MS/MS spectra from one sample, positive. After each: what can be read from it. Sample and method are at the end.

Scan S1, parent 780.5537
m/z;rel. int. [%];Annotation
68.084;7;
86.097;7;C5H12N+
104.107;5;C5H14NO+
113.084;6;
117.067;6;
135.006;7;
146.981;12;
167.139;6;
176.060;7;
184.073;100;
184.108;6;
244.089;5;
256.957;6;
265.254;7;C18H33O+
302.036;5;
337.204;5;
358.310;7;C24H40NO+
365.077;6;C17H18O7P+
389.302;6;C25H41O3+
390.266;5;C23H36NO4+
392.303;5;
401.268;5;
444.446;5;
455.218;6;C23H36O7P+
466.085;5;
497.298;5;
520.341;6;C26H51NO7P+
535.142;6;
536.154;6;
597.499;8;
598.483;6;
599.487;6;
677.154;6;
720.514;5;
722.474;5;C40H69NO8P+ loss of C4H10
780.546;11;C44H79NO8P+ (precursor)
Assignment: Ion C44H79NO8P+, likely [M+H]+ of C44H78NO8P; structure open. Class: Glycerophospholipids. It comes off at 478 s.

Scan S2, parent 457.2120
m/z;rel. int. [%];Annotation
80.947;9;
117.054;4;
120.995;6;
142.065;7;C10H8N+
145.046;4;
146.058;6;
151.013;7;
160.076;5;
161.076;8;
165.069;4;
170.077;5;
182.083;6;
191.130;5;C10H15N4+
195.086;8;
196.087;11;C12H10N3+
197.091;7;
211.106;7;
220.082;10;
226.890;5;
229.074;8;
230.082;5;
237.090;6;
246.101;100;C16H12N3+
247.110;23;C16H13N3+•
248.117;8;C16H14N3+
252.971;5;
337.146;7;C22H17N4+ loss of C7H8N2
349.180;6;
385.384;4;
389.254;4;
409.320;7;
440.173;5;
455.117;6;
455.223;6;
455.330;4;
457.205;7;
Assignment: Tentatively Sudan Black B, CC1(C)Nc2cccc3c(N=Nc4ccc(N=Nc5ccccc5)c5ccccc45)ccc(c23)N1 (C29H24N6, [M+H]+). Class: Quinolines and derivatives. It comes off at 580 s.
Chance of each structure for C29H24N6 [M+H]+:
  Sudan Black B, CC1(C)Nc2cccc3c(N=Nc4ccc(N=Nc5ccccc5)c5ccccc45)ccc(c23)N1 62%
  not listed 38%

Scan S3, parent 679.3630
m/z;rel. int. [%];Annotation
80.945;14;
133.095;13;
149.024;15;C8H5O3+
165.034;13;
199.043;15;
206.108;13;
216.148;16;
221.112;17;
223.052;35;C11H12O3P+
225.046;14;
241.105;13;
241.185;16;
271.203;40;C14H27N2O3+
272.210;14;
279.113;64;
335.174;42;
335.225;15;
353.188;15;
373.159;13;
442.662;14;
453.125;44;C21H27O7P2+
456.976;13;
483.537;17;
509.184;100;C25H35O7P2+ loss of C10H22N2
510.184;45;
564.401;13;
565.250;52;C29H43O7P2+ loss of C6H14N2
566.260;20;C32H42NO4P2+ loss of C3H15NO3
567.253;15;
621.305;75;
621.398;21;
622.311;21;
643.289;71;
661.308;16;
676.317;27;
677.311;20;
Assignment: Tentative composition C35H57N2O7P2+. This ion alone may not settle the call. It comes off at 583 s.

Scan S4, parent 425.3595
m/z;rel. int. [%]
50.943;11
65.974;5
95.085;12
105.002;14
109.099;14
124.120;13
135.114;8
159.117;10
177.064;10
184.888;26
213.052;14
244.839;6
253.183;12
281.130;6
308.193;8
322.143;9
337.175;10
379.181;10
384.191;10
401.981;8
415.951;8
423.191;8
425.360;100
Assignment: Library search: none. No formula scored well. Small ions: 159.117 C12H15+, 95.085 C7H11+. It comes off at 605 s.

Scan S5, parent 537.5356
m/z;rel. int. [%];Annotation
81.069;6;C6H9+
89.023;9;
100.073;14;
105.004;7;
123.115;8;
130.097;8;
135.002;7;
144.146;9;
147.012;6;
175.031;9;
184.888;6;
185.154;7;C11H21O2+
206.894;13;
215.118;10;
216.925;7;
230.981;6;
243.122;7;
254.251;7;
254.311;7;
267.995;7;
268.304;6;
281.294;22;C18H37N2+
282.279;100;C18H36NO+
282.329;9;
283.191;7;
283.248;8;
283.279;31;
284.296;7;C18H38NO+
285.302;7;
299.306;26;C18H39N2O+
300.308;10;
309.899;7;
358.082;7;
370.159;6;
524.136;8;
535.429;9;
Assignment: Ion C34H69N2O2+, likely [M+H]+ of C34H68N2O2; structure open. Class: Fatty Acyls. It comes off at 628 s.
Chance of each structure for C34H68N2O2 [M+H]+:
  N-[2-(hexadecanoylamino)ethyl]hexadecanamide, CCCCCCCCCCCCCCCC(=O)NCCNC(=O)CCCCCCCCCCCCCCC 38%
  2-hexyl-N-[2-(2-hexyldecanoylamino)ethyl]decanamide, CCCCCCCCC(CCCCCC)C(=O)NCCNC(=O)C(CCCCCC)CCCCCCCC 3%
  not listed 59%

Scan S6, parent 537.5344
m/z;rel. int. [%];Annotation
90.974;4;
112.063;3;
128.143;4;
134.999;4;
219.092;3;
254.248;4;C16H32NO+
281.294;24;C18H37N2+
282.279;100;C18H36NO+
283.283;25;
283.335;3;
295.932;4;
296.318;4;
299.303;20;
300.339;3;
343.224;4;
345.227;4;
537.528;3;
Assignment: [M+H]+ of C34H68N2O2; a weak lead is N-[2-(hexadecanoylamino)ethyl]hexadecanamide, CCCCCCCCCCCCCCCC(=O)NCCNC(=O)CCCCCCCCCCCCCCC or something close to it. Class: Fatty Acyls. It comes off at 636 s.
Chance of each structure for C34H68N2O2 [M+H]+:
  N-[2-(hexadecanoylamino)ethyl]hexadecanamide, CCCCCCCCCCCCCCCC(=O)NCCNC(=O)CCCCCCCCCCCCCCC 68%
  not listed 32%

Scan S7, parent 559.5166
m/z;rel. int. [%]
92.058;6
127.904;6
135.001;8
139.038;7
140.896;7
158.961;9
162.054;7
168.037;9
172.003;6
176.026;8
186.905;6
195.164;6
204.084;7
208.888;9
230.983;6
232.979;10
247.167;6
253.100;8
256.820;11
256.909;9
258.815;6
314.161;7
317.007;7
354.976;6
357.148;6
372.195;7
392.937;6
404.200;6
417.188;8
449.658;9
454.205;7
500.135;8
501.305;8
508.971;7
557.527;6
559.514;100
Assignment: Tentative composition C34H68N2NaO2+. This ion alone may not settle the call. It comes off at 659 s.

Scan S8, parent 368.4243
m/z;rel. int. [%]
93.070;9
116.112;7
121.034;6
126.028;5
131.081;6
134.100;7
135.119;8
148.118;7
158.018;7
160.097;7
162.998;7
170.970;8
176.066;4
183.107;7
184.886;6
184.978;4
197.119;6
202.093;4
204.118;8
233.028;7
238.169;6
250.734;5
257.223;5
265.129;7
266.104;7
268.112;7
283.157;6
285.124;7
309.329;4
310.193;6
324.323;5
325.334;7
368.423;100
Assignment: Tentative composition C25H54N+. It comes off at 712 s.

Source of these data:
Organism: Homo sapiens
Acquired on: maXis
Study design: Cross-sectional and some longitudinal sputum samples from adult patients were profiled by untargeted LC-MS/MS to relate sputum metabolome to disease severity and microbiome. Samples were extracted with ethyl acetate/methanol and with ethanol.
Material: sputum
Method: C18 reversed-phase, positive ESI, maXis qTOF
Dataset: Cross Sectional CF Sputum Samples
Tags: cystic fibrosis, sputum
